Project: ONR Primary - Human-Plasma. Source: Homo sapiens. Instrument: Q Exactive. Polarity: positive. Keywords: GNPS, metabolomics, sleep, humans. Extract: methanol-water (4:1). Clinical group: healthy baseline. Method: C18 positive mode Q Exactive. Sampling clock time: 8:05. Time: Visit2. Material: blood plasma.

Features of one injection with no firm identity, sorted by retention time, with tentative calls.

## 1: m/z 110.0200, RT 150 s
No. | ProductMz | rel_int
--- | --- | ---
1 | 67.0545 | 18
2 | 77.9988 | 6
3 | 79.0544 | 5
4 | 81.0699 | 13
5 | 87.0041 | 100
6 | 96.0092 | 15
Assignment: Likely magnesium adduct ion: MgC2H4N3O+. A better scan would help confirm this. Estimated probability 0.90.

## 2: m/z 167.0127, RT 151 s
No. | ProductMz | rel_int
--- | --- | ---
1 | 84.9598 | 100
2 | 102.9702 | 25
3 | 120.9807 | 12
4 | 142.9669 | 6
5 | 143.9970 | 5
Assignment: Reads as inorganic or metal-containing ion. Estimated probability 0.80.

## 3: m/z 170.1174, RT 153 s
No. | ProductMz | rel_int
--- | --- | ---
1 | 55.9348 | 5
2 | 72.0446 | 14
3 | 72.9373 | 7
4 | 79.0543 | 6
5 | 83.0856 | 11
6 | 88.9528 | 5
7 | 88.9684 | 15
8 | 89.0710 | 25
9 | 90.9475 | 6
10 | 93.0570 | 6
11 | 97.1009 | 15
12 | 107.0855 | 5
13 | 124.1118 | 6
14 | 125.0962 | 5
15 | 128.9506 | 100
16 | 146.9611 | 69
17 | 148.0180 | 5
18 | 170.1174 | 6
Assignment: The ion is C9H16NO2+. Much of the strong signal is not assigned to this ion.

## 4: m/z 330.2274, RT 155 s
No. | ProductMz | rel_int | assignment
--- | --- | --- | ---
1 | 54.9571 | 6 | 
2 | 71.9315 | 6 | 
3 | 80.9053 | 6 | 
4 | 102.9469 | 6 | 
5 | 116.1070 | 100 | C6H14NO+
6 | 123.1167 | 17 | C9H15+
7 | 142.0016 | 7 | 
8 | 243.0645 | 11 | 
9 | 259.1518 | 7 | 
10 | 275.2023 | 7 | 
11 | 330.2267 | 31 | precursor
Assignment: Ion formula probably C17H32NO5+. A better scan would help confirm this. Estimated probability 0.88.
Ranked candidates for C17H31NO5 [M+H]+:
  CCOCCCN(CC(C)C(=O)OC)C(=O)C(C)OCC1CC1 9%
  CCOCCCN(CC(C)C(=O)O)C(=O)C(C)C1CCOCC1 3%
  none of these 88%

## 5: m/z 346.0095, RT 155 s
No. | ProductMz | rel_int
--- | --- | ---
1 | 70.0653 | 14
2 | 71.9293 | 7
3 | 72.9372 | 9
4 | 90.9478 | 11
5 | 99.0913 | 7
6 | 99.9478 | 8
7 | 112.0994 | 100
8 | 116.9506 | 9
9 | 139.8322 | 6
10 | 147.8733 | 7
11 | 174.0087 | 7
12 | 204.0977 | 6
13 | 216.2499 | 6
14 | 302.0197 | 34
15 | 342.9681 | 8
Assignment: Losses from the precursor: CO2 to 302.0197. Low-mass fragments fit 99.0913 C5H11N2+, 70.0653 C4H8N+.

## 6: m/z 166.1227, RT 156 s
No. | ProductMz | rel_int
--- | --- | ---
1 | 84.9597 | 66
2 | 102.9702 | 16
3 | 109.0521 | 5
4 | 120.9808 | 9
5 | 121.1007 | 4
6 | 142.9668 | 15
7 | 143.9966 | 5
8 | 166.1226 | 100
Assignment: Ion formula probably C10H16NO+.

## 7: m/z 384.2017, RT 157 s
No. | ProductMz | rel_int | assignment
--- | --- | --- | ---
1 | 58.9090 | 6 | 
2 | 75.8718 | 5 | 
3 | 102.0911 | 7 | C5H12NO+
4 | 111.9782 | 6 | 
5 | 220.1331 | 100 | C13H18NO2+ loss of C6H12O5
6 | 221.1368 | 6 | 
7 | 355.3586 | 7 | 
8 | 359.8291 | 6 | 
9 | 384.2015 | 91 | precursor
Assignment: Ion formula probably C19H30NO7+. Estimated probability 0.66.

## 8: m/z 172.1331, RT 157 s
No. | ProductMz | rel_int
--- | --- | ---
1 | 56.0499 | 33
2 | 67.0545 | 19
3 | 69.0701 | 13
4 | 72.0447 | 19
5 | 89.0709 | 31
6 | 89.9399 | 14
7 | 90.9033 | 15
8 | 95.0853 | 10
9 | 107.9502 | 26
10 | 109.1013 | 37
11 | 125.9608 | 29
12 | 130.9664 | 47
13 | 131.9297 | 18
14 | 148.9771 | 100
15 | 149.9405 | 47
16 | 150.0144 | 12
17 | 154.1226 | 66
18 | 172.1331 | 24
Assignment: The ion is C9H18NO2+. Much of the strong signal is not assigned to this ion.
